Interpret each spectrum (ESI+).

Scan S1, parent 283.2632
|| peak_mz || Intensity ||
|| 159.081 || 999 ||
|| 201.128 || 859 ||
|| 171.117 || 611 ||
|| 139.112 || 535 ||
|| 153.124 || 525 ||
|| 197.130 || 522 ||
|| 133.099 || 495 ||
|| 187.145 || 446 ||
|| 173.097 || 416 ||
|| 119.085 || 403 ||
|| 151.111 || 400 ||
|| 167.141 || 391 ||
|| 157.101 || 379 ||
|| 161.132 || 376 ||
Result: Best ion formula, uncertain: C18H35O2+. This scan alone may not settle the call. Much of the strong signal is not assigned to this ion. Retention time: 169 s.

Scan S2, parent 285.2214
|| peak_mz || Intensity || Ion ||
|| 285.222 || 999 || precursor ||
|| 177.127 || 104 || C12H17O+ ||
|| 145.100 || 82 || C11H13+ ||
|| 149.134 || 63 || C11H17+ ||
|| 159.114 || 62 ||  ||
|| 201.125 || 60 ||  ||
|| 213.162 || 60 || C16H21+ ||
|| 117.073 || 60 ||  ||
|| 171.116 || 58 || C13H15+ ||
|| 143.084 || 50 ||  ||
|| 105.069 || 50 || C8H9+ ||
|| 123.081 || 47 || C8H11O+ ||
|| 185.131 || 47 || C14H17+ ||
|| 173.092 || 47 ||  ||
Result: Best ion formula, uncertain: C20H29O+. (p = 0.85). Retention time: 172 s.

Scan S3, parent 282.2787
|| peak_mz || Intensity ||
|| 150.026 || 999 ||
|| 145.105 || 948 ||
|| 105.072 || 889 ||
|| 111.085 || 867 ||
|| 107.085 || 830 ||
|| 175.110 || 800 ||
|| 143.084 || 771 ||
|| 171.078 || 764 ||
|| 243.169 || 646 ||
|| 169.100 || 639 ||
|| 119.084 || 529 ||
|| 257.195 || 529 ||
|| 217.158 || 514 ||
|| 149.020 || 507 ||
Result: Best ion formula, uncertain: C18H36NO+. This scan alone may not settle the call. Much of the strong signal is not assigned to this ion. Retention time: 177 s.

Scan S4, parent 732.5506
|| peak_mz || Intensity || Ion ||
|| 591.533 || 999 || C38H71O4+ ||
|| 589.520 || 397 || C38H69O4+ ||
|| 593.544 || 365 ||  ||
|| 590.526 || 312 || C34H73NO4P+ ||
|| 95.087 || 294 || C7H11+ ||
|| 184.074 || 285 ||  ||
|| 563.500 || 266 ||  ||
|| 186.125 || 263 ||  ||
|| 117.095 || 231 ||  ||
|| 592.537 || 224 ||  ||
|| 247.238 || 213 ||  ||
|| 165.127 || 196 || C11H17O+ ||
|| 577.516 || 196 ||  ||
|| 165.165 || 165 || C12H21+ ||
Result: Best ion formula, uncertain: C40H79NO8P+. (p = 0.74). Retention time: 653 s.

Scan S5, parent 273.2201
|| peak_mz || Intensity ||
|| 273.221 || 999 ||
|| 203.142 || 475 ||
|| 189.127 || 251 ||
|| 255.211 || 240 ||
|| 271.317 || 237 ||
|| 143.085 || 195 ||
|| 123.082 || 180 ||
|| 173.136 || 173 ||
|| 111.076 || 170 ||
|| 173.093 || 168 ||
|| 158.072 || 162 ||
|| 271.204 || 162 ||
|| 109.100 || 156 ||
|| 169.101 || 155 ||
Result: Best ion formula, uncertain: C19H29O+. Retention time: 409 s.

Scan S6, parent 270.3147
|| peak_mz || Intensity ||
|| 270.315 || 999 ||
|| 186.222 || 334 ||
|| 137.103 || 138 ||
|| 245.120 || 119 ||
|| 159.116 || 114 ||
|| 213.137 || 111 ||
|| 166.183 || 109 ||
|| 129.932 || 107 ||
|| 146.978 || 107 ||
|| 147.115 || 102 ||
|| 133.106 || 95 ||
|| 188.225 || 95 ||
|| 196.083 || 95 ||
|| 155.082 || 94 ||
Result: Best ion formula, uncertain: C18H40N+. Retention time: 614 s.

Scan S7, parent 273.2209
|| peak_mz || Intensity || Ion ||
|| 203.142 || 999 || C14H19O+ ||
|| 273.222 || 876 || precursor ||
|| 271.205 || 269 ||  ||
|| 155.085 || 255 ||  ||
|| 131.088 || 249 ||  ||
|| 201.165 || 242 || C15H21+ ||
|| 147.081 || 218 || C10H11O+ ||
|| 169.101 || 218 ||  ||
|| 218.166 || 193 ||  ||
|| 121.103 || 172 ||  ||
|| 106.089 || 163 ||  ||
|| 163.109 || 163 ||  ||
|| 185.130 || 160 || C14H17+ ||
|| 258.198 || 158 ||  ||
Result: Best ion formula, uncertain: C19H29O+. (p = 0.54). Retention time: 651 s.
Candidates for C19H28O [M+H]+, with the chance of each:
- CC(=O)c1cc2c(cc1C(C)C)C(C)(C)CCC2(C)C: 0.04
- CCC(=O)c1cc2c(cc1CC)C(C)(C)CCC2(C)C: 0.04
- CCc1cc2c(cc1C(C)=O)C(C)(C)CC(C)C2(C)C: 0.03
- not listed: 0.89

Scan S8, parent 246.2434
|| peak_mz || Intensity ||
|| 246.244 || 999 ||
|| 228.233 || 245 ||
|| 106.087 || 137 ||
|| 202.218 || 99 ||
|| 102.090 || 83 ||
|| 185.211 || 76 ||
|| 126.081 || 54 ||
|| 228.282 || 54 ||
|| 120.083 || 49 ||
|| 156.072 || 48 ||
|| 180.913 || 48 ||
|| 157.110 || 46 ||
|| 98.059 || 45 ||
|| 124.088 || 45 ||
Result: Best ion formula, uncertain: C14H32NO2+. Retention time: 108 s.

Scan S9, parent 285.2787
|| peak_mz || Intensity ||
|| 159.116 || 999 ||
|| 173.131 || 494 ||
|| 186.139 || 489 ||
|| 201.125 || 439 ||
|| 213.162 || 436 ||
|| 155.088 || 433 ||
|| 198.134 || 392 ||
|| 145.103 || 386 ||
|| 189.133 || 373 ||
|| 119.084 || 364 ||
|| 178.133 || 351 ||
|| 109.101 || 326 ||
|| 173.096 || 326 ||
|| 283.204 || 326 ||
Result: Best ion formula, uncertain: C18H37O2+. This scan alone may not settle the call. Much of the strong signal is not assigned to this ion. Retention time: 407 s.

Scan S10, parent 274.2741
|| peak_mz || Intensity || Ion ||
|| 274.274 || 999 || precursor ||
|| 256.264 || 216 || C16H34NO+ ||
|| 106.087 || 77 || C4H12NO2+ ||
|| 230.247 || 50 || C14H32NO+ ||
|| 257.267 || 44 ||  ||
|| 212.233 || 29 ||  ||
|| 102.091 || 21 || C5H12NO+ ||
|| 231.255 || 21 ||  ||
|| 107.091 || 16 ||  ||
|| 258.271 || 12 ||  ||
|| 97.068 || 9 ||  ||
|| 123.080 || 9 ||  ||
|| 158.940 || 9 ||  ||
Result: C16H36NO2+; most likely C16H35NO2 as [M+H]+. No structure assigned. (p = 0.85). Retention time: 599 s.
Candidates, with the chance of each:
- Lauryldiethanolamine, CCCCCCCCCCCCN(CCO)CCO as [M+H]+: 0.06
- Palmitic acid, CCCCCCCCCCCCCCCC(=O)O as [M+NH4]+: 0.04
- not listed: 0.90

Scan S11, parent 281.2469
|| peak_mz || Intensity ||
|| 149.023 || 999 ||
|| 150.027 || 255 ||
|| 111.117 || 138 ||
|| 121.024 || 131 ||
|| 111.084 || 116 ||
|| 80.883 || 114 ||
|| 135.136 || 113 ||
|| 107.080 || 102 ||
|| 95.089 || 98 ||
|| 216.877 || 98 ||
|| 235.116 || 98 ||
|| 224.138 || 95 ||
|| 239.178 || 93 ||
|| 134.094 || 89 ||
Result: Low-mass fragments fit 111.117 C8H15+. No confident formula. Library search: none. Retention time: 159 s.

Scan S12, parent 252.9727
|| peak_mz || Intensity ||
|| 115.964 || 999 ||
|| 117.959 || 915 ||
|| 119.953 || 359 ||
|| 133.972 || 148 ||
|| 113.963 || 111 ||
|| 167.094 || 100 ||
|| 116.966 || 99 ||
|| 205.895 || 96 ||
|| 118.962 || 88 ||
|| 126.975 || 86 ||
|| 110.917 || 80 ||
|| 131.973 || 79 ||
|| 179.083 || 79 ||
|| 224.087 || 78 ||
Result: Likely inorganic or metal-containing ion. This scan alone may not settle the call. (p = 0.78). Retention time: 237 s.

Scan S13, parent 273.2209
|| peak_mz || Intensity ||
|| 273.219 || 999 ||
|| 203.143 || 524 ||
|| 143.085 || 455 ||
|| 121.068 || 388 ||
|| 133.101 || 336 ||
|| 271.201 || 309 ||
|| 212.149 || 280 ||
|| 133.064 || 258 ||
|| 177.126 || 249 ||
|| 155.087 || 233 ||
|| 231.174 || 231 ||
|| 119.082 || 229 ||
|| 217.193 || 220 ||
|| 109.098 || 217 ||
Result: Best ion formula, uncertain: C19H29O+. Retention time: 170 s.

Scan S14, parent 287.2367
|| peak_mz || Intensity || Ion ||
|| 287.236 || 999 || precursor ||
|| 285.219 || 650 ||  ||
|| 161.096 || 308 || C11H13O+ ||
|| 217.157 || 267 || C15H21O+ ||
|| 143.087 || 160 || C11H11+ ||
|| 185.131 || 150 || C14H17+ ||
|| 135.116 || 136 || C10H15+ ||
|| 269.229 || 133 || C20H29+ ||
|| 213.163 || 132 || C16H21+ ||
|| 203.141 || 129 || C14H19O+ ||
|| 147.116 || 128 || C11H15+ ||
|| 203.180 || 119 || C15H23+ ||
|| 149.098 || 102 || C10H13O+ ||
|| 157.102 || 101 || C12H13+ ||
Result: The ion is C20H31O+. (p = 1.00). Retention time: 413 s.

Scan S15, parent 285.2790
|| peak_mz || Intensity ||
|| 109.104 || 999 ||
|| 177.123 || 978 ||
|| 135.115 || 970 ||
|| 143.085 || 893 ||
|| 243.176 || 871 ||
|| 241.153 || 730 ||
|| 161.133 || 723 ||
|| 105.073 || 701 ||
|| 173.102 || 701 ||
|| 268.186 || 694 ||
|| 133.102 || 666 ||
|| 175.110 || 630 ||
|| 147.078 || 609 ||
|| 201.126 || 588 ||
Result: Best ion formula, uncertain: C18H37O2+. This scan alone may not settle the call. Much of the strong signal is not assigned to this ion. Retention time: 644 s.

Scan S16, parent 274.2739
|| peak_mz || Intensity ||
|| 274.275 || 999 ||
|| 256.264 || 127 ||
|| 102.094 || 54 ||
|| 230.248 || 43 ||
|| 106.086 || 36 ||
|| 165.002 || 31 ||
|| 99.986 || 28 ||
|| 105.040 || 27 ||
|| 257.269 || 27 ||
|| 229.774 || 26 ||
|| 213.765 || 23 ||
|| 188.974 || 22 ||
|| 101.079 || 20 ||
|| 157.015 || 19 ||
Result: Best ion formula, uncertain: C16H36NO2+. Retention time: 118 s.

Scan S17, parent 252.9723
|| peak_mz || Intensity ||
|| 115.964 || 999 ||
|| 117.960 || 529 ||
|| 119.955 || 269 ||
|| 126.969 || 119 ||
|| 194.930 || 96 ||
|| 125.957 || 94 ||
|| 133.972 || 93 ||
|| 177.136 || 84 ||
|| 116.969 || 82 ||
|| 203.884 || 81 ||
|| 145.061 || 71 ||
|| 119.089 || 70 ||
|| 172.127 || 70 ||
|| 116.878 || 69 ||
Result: Likely inorganic or metal-containing ion. This scan alone may not settle the call. (p = 0.76). Retention time: 474 s.

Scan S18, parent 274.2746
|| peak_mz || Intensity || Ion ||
|| 274.275 || 999 || precursor ||
|| 256.263 || 162 || C16H34NO+ ||
|| 106.087 || 81 || C4H12NO2+ ||
|| 102.091 || 77 || C5H12NO+ ||
|| 230.246 || 52 || C14H32NO+ ||
|| 257.268 || 44 ||  ||
|| 231.249 || 32 ||  ||
|| 212.235 || 16 || C14H30N+ ||
|| 257.146 || 16 ||  ||
|| 258.268 || 13 ||  ||
|| 174.065 || 12 ||  ||
|| 135.118 || 11 || C10H15+ ||
|| 190.878 || 9 ||  ||
|| 249.104 || 9 ||  ||
Result: The ion is C16H36NO2+. (p = 0.91). Retention time: 358 s.
Candidates, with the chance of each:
- Palmitic acid, CCCCCCCCCCCCCCCC(=O)O as [M+NH4]+: 0.24
- Lauryldiethanolamine, CCCCCCCCCCCCN(CCO)CCO as [M+H]+: 0.13
- Methyl pentadecanoate, CCCCCCCCCCCCCCC(=O)OC as [M+NH4]+: 0.03
- not listed: 0.60

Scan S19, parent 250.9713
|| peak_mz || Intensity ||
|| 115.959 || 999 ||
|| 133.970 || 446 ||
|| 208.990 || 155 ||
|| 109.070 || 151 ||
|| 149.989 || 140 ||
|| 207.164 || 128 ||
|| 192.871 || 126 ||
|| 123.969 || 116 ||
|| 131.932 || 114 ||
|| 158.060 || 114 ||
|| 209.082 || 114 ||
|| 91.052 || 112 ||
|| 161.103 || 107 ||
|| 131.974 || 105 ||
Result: Candidate ion formulas, none certain: C7H8ClN2O2S2+ (score 0.09, explains 43%). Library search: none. Retention time: 289 s.

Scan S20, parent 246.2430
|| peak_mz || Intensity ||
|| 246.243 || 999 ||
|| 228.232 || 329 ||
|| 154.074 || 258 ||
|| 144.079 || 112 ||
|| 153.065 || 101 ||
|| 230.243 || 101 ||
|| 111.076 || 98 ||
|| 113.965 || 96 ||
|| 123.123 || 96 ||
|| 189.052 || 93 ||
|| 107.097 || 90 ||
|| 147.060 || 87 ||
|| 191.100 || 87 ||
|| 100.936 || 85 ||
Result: Best ion formula, uncertain: C14H32NO2+. Retention time: 588 s.

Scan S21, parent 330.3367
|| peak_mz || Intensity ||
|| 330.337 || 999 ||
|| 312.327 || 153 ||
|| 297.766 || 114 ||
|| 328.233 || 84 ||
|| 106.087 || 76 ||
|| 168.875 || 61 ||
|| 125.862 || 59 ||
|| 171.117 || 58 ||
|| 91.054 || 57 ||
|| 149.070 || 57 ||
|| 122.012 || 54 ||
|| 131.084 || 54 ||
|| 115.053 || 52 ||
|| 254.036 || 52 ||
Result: Best ion formula, uncertain: C20H44NO2+. Retention time: 142 s.

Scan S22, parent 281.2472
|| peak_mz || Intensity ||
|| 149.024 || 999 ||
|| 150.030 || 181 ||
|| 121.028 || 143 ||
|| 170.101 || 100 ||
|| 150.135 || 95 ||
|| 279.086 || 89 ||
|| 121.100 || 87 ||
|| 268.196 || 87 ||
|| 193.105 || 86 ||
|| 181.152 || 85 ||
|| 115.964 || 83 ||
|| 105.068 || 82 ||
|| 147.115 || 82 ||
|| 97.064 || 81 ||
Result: Best ion formula, uncertain: C18H33O2+. Much of the strong signal is not assigned to this ion. Retention time: 399 s.

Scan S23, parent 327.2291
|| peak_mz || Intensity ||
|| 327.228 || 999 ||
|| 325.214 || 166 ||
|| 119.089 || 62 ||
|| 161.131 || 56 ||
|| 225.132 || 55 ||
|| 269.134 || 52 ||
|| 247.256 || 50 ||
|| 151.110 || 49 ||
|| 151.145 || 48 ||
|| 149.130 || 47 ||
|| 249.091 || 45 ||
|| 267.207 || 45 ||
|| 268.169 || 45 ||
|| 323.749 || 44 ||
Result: Best ion formula, uncertain: C20H32NaO2+. This ion alone may not settle the call. Retention time: 396 s.

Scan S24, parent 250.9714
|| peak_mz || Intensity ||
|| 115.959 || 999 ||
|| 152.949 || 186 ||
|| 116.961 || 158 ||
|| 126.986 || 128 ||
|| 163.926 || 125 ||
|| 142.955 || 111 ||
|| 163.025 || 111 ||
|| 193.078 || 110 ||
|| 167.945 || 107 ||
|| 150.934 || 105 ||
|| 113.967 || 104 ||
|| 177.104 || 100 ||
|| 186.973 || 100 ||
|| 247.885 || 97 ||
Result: Candidate ion formulas, none certain: C7H8ClN2O2S2+ (score 0.17, explains 51%). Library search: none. Retention time: 527 s.

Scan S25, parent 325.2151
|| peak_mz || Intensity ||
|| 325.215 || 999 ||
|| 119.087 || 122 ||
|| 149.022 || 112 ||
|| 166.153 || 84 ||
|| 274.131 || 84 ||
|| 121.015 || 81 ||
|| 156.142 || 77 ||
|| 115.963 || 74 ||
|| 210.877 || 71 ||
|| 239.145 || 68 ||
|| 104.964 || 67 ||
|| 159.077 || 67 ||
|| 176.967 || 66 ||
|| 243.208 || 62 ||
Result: The ion is C20H30NaO2+. This ion alone may not settle the call. Retention time: 152 s.

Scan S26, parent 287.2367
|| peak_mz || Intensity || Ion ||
|| 287.238 || 999 || precursor ||
|| 285.223 || 503 ||  ||
|| 145.102 || 281 || C11H13+ ||
|| 161.096 || 278 || C11H13O+ ||
|| 157.099 || 215 || C12H13+ ||
|| 147.119 || 199 ||  ||
|| 123.116 || 192 || C9H15+ ||
|| 217.157 || 189 || C15H21O+ ||
|| 121.101 || 179 || C9H13+ ||
|| 119.085 || 176 || C9H11+ ||
|| 135.079 || 166 || C9H11O+ ||
|| 105.069 || 160 || C8H9+ ||
|| 107.086 || 147 || C8H11+ ||
|| 144.087 || 124 ||  ||
Result: The ion is C20H31O+. (p = 0.99). Retention time: 174 s.

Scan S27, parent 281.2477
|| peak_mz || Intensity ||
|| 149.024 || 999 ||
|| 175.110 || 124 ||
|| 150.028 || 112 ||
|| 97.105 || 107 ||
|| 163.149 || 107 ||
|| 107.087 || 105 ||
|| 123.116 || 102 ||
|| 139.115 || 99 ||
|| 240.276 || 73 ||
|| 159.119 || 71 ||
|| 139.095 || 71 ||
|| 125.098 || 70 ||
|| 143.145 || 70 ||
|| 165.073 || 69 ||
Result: Low-mass fragments fit 163.149 C12H19+, 143.145 C9H19O+, 125.098 C8H13O+, 107.087 C8H11+. No confident formula. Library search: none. Retention time: 638 s.

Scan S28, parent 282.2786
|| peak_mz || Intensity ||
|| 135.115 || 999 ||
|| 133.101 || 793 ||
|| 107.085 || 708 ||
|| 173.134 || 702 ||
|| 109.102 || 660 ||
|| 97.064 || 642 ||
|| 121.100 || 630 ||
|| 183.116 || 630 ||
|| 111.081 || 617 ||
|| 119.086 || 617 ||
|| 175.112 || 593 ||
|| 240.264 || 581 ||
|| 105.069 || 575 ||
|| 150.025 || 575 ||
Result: Best ion formula, uncertain: C18H36NO+. This scan alone may not settle the call. Much of the strong signal is not assigned to this ion. Retention time: 416 s.

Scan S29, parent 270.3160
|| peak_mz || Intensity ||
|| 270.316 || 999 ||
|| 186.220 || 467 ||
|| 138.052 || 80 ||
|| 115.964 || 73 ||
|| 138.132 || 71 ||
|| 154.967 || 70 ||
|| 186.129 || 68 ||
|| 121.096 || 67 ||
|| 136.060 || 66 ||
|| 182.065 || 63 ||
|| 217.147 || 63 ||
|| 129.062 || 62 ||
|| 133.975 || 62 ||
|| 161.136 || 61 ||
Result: Best ion formula, uncertain: C18H40N+. Retention time: 134 s.

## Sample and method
MS platform: maXis
Study design: Bacteria isolated from several cave sites were profiled by untargeted LC-MS/MS metabolomics. Samples were run on multi-well plates together with blank and wash runs.
Run type: blank
Project: Cave Bacteria Metabolic Profiling
